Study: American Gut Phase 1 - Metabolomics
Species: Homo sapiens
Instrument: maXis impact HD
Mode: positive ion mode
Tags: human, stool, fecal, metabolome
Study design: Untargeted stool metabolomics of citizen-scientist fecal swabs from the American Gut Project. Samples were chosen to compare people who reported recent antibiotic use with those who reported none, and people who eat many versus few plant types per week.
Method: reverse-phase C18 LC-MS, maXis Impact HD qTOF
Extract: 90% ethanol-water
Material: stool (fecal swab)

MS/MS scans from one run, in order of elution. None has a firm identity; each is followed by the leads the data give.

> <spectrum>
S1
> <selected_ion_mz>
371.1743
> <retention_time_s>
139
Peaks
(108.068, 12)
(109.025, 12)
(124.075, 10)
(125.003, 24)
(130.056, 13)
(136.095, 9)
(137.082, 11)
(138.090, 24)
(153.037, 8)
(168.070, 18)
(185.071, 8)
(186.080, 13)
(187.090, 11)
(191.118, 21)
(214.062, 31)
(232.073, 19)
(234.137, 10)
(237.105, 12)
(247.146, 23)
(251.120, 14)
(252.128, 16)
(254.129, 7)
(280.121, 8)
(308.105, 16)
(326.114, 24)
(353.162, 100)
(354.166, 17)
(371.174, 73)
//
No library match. Formula candidates: C16H27N4O4S+ (score 0.23, explains 100%). Neutral losses: H2O to 353.162, C2H7N to 326.114. Fragments with one fitting formula: 136.095 C5H14NO3+.

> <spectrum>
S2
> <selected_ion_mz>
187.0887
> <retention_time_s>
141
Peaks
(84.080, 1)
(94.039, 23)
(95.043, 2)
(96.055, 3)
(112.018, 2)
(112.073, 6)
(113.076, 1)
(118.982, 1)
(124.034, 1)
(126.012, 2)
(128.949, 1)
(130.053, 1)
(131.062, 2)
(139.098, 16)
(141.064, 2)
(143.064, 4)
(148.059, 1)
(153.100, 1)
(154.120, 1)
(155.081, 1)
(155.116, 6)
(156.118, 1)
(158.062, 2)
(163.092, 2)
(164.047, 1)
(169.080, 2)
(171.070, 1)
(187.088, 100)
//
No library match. Formula candidates: C8H15N2OS+ (score 0.74, explains 62%). Assuming C8H15N2OS+: assigned ions: 169.080 C8H13N2S+, 158.062 C7H12NOS+, 155.116 C8H15N2O+, 153.100 C8H13N2O+, 143.064 C6H11N2S+, 131.062 C5H11N2S+, 84.080 C5H10N+.

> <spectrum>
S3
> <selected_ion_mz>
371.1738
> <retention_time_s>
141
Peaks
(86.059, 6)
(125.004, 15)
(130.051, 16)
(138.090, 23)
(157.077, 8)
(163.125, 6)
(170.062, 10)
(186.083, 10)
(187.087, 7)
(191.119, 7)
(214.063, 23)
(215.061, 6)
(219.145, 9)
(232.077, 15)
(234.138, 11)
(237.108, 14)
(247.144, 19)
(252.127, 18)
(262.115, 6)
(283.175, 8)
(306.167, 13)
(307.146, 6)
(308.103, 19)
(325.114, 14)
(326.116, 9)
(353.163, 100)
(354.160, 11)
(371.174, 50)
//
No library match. No formula scored well. Neutral losses: H2O to 353.163. Fragments with one fitting formula: 86.059 C4H8NO+.

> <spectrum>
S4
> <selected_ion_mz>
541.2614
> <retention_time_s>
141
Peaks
(155.077, 3)
(169.132, 16) <C9H17N2O+>
(170.135, 3)
(171.077, 3) <C7H11N2O3+>
(173.092, 9) <C7H13N2O3+>
(197.128, 5) <C10H17N2O2+>
(224.105, 4) <C15H14NO+>
(252.091, 3) <C6H14N5O6+>
(254.148, 4) <C12H20N3O3+>
(261.146, 2)
(270.106, 8)
(271.110, 3)
(272.160, 3)
(283.172, 3)
(323.171, 2)
(339.199, 3)
(341.180, 9)
(367.200, 2)
(369.175, 16)
(369.209, 8)
(370.175, 4)
(370.223, 2)
(398.200, 3)
(408.183, 2) <C18H26N5O6+>
(426.199, 14)
(427.201, 4)
(539.283, 25)
(541.262, 100) <precursor>
//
C23H37N6O9+; most likely C23H36N6O9 as [M+H]+. No structure assigned. A better scan would help confirm this. Estimated probability 0.92.

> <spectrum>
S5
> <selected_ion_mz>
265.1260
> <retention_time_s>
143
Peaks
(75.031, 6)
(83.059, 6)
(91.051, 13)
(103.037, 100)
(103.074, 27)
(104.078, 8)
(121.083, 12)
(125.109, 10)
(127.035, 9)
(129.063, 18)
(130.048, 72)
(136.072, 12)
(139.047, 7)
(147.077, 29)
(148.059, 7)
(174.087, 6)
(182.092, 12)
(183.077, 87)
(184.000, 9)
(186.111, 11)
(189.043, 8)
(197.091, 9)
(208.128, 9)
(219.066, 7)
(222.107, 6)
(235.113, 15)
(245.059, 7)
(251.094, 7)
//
Ion formula probably C11H21O7+. A better scan would help confirm this.

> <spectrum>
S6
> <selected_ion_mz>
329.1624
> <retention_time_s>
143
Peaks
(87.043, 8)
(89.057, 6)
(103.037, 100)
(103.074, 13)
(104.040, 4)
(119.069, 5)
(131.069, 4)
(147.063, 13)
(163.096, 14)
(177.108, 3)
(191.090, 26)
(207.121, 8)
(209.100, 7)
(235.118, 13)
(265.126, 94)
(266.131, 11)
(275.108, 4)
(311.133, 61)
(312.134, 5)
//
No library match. No formula scored well. Fragments with one fitting formula: 119.069 C5H11O3+, 103.037 C4H7O3+, 89.057 C4H9O2+, 87.043 C4H7O2+.

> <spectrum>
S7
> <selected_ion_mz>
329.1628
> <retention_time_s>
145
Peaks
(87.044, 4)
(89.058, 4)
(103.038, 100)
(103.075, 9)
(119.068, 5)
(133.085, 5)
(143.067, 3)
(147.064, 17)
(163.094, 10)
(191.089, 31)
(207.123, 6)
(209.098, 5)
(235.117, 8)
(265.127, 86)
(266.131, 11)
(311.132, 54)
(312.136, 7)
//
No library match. No formula scored well. Fragments with one fitting formula: 119.068 C5H11O3+, 103.038 C4H7O3+.

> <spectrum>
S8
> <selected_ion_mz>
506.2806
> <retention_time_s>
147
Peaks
(89.059, 17) <C4H9O2+>
(120.078, 5)
(133.084, 16) <C6H13O3+>
(177.110, 10) <C8H17O4+>
(210.046, 4)
(327.201, 100) <C14H31O8+>
(328.203, 18)
(349.188, 10)
(393.214, 4)
(429.165, 4)
(506.283, 21) <precursor>
//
C20H44NO13+; most likely C20H40O13 as [M+NH4]+. No structure assigned. Estimated probability 0.89.
Ranked candidates for C20H40O13 [M+NH4]+: 0.20 OCCOCCOCCOCCOCCOCCOCCOC1OC(CO)C(O)C(O)C1O (in silico); 0.80 other

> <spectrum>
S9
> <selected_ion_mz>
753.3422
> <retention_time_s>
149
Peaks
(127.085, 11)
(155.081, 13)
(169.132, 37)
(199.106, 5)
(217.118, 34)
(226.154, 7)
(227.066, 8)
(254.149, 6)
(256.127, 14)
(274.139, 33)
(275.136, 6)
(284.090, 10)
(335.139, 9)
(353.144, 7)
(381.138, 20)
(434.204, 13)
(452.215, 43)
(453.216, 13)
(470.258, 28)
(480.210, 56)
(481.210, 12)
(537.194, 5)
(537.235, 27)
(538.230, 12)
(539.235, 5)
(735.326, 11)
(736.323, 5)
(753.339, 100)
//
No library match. No formula scored well. Neutral losses: H2O to 735.326.

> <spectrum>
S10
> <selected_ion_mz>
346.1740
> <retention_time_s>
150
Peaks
(89.058, 44)
(133.084, 46)
(134.088, 4)
(177.111, 18)
(183.077, 41) <C8H11N2O3+>
(221.137, 5)
(239.146, 4)
(283.174, 5)
(327.200, 100)
(328.203, 30)
(329.204, 4)
(344.228, 6)
//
C18H24N3O4+; most likely C18H23N3O4 as [M+H]+. No structure assigned. A better scan would help confirm this. Estimated probability 0.79.

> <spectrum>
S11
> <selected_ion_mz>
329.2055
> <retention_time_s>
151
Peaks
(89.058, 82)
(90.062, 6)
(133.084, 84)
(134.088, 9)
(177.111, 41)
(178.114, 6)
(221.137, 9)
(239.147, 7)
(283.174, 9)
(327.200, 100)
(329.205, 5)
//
Tentatively heptaethylene glycol, OCCOCCOCCOCCOCCOCCOCCO (C14H30O8, [M+H]+). The selected precursor is its M+2 isotope peak. Estimated probability 0.52.

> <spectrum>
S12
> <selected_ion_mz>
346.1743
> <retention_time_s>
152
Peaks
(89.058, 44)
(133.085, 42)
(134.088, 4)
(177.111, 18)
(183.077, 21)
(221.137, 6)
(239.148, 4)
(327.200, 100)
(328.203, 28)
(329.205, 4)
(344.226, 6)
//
Ion formula C18H24N3O4+; adduct and structure open. A better scan would help confirm this. Much of the strong signal is not assigned to this ion.

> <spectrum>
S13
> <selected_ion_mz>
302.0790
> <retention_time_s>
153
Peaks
(85.039, 4)
(97.072, 3)
(100.098, 11)
(125.022, 51) <C6H5O3+ from *Cc1ccc(C(=O)O)o1>
(126.025, 4)
(128.080, 5) <C5H10N3O+>
(131.062, 100) <C5H11N2S+>
(132.064, 6)
(133.058, 4)
(160.053, 4)
(185.023, 5) <C3H9N2O5S+>
(202.050, 5)
(256.087, 9)
(285.077, 7)
(302.079, 74) <precursor>
//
[M+H]+ of C11H15N3O5S, probably CNC(=C[N+](=O)[O-])NCCSCc1ccc(C(=O)O)o1. Estimated probability 0.76.
Ranked candidates for C11H15N3O5S [M+H]+: 0.76 CNC(=C[N+](=O)[O-])NCCSCc1ccc(C(=O)O)o1; 0.24 other

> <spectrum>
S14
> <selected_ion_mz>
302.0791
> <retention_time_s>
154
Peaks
(100.098, 17)
(125.021, 70) <C6H5O3+ from *Cc1ccc(C(=O)O)o1>
(126.023, 4)
(131.062, 100) <C5H11N2S+>
(132.064, 5)
(185.025, 12) <C8H9O3S+ from *CCSCc1ccc(C(=O)O)o1>
(202.054, 3)
(212.075, 5)
(256.087, 10)
(285.078, 6)
(302.079, 72) <precursor>
//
[M+H]+ of C11H15N3O5S, probably CNC(=C[N+](=O)[O-])NCCSCc1ccc(C(=O)O)o1. Estimated probability 0.75.
Ranked candidates for C11H15N3O5S [M+H]+: 0.75 CNC(=C[N+](=O)[O-])NCCSCc1ccc(C(=O)O)o1; 0.25 other

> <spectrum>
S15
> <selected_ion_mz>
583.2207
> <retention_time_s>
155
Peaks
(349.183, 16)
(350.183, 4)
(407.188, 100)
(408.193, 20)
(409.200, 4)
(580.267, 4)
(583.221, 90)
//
C22H40NaO16+; most likely C22H40O16 as [M+Na]+. No structure assigned. This ion alone may not settle the call. Estimated probability 0.89.

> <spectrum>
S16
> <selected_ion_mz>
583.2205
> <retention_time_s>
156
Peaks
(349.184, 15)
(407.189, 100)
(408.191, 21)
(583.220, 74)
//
C22H40NaO16+; most likely C22H40O16 as [M+Na]+. No structure assigned. This ion alone may not settle the call. Estimated probability 0.88.

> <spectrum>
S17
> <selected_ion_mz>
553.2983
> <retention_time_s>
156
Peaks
(116.071, 2) <C5H10NO2+>
(127.083, 2)
(133.083, 3)
(143.081, 9) <C6H11N2O2+>
(155.081, 5) <C7H11N2O2+>
(171.075, 26) <C7H11N2O3+>
(173.091, 9) <C7H13N2O3+>
(183.148, 12) <C10H19N2O+>
(184.152, 4)
(211.144, 6) <C11H19N2O2+>
(240.172, 4) <C17H22N+>
(268.126, 6)
(268.164, 3) <C13H22N3O3+>
(269.130, 3)
(353.216, 18)
(354.219, 3)
(371.229, 5)
(372.232, 2)
(381.212, 7)
(383.225, 6)
(393.210, 4)
(410.240, 5)
(438.231, 12) <C20H32N5O6+>
(473.197, 8)
(539.247, 3)
(550.293, 2)
(551.290, 2)
(553.295, 100)
//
C25H41N6O8+; most likely C25H40N6O8 as [M+H]+. No structure assigned. Estimated probability 0.88.

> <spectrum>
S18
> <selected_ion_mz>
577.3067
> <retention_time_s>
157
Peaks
(89.058, 23) <C4H9O2+>
(133.084, 25) <C6H13O3+>
(177.110, 12) <C8H17O4+>
(371.229, 3)
(385.210, 6)
(415.253, 100) <C18H39O10+>
(416.254, 20)
(417.260, 6)
//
C24H49O15+; most likely C24H48O15 as [M+H]+. No structure assigned. Estimated probability 0.86.
Ranked candidates for C24H48O15 [M+H]+: 0.19 OCCOCCOCCOCCOCCOCCOCCOCCOCCOC1OC(CO)C(O)C(O)C1O (in silico); 0.81 other

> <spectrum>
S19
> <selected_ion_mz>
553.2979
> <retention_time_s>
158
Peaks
(116.070, 4) <C5H10NO2+>
(133.090, 4)
(155.080, 6) <C7H11N2O2+>
(158.096, 4) <C11H12N+>
(171.075, 45) <C7H11N2O3+>
(172.076, 7) <C11H10NO+>
(173.062, 4)
(173.091, 10) <C7H13N2O3+>
(183.149, 15) <C10H19N2O+>
(205.086, 15) <C12H13O3+>
(211.145, 6)
(213.122, 4) <C10H17N2O3+>
(240.169, 7) <C12H22N3O2+>
(268.159, 5) <C8H22N5O5+>
(269.135, 4)
(286.166, 5)
(304.125, 4)
(325.154, 4)
(325.185, 7)
(353.219, 18)
(353.877, 4)
(354.222, 4)
(371.222, 4)
(381.212, 11)
(383.224, 7)
(410.241, 8)
(438.228, 8) <C20H32N5O6+>
(553.297, 100) <precursor>
//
C25H41N6O8+; most likely C25H40N6O8 as [M+H]+. No structure assigned. A better scan would help confirm this. Estimated probability 0.86.
